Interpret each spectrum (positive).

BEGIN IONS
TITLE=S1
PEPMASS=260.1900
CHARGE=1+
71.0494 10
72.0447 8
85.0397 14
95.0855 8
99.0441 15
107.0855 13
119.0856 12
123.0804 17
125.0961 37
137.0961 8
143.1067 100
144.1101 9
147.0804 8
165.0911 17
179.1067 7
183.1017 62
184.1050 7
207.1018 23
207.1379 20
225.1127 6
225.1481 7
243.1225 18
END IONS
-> Small ions: 95.0855 C7H11+. No confident formula. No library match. RT 126 s.

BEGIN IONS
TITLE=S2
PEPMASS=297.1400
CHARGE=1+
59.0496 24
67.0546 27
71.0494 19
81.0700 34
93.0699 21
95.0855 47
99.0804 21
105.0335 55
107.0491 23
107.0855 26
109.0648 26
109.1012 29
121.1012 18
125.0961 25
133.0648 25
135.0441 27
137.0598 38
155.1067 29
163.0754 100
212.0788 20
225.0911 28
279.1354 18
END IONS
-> Small ions: 109.1012 C8H13+, 107.0855 C8H11+, 95.0855 C7H11+, 93.0699 C7H9+, 81.0700 C6H9+, 67.0546 C5H7+, 59.0496 C3H7O+. No confident formula. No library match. RT 195 s.

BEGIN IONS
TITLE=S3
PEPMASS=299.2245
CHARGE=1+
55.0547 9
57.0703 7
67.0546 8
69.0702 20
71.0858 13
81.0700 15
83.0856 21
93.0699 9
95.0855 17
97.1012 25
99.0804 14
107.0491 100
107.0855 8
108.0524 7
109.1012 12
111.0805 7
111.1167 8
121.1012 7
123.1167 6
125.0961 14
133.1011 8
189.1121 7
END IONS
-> Small ions: 123.1167 C9H15+, 111.1167 C8H15+, 109.1012 C8H13+, 107.0855 C8H11+, 97.1012 C7H13+, 95.0855 C7H11+, 93.0699 C7H9+, 83.0856 C6H11+, 81.0700 C6H9+, 71.0858 C5H11+, 69.0702 C5H9+, 67.0546 C5H7+, 57.0703 C4H9+, 55.0547 C4H7+. No confident formula. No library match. RT 209 s.

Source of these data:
Organism: Homo sapiens
Acquired on: Q Exactive
Sample: material: oral cavity swab; time: day 0; extract: ethanol-water (9:1); method: C18 reverse phase, positive ESI, Q Exactive
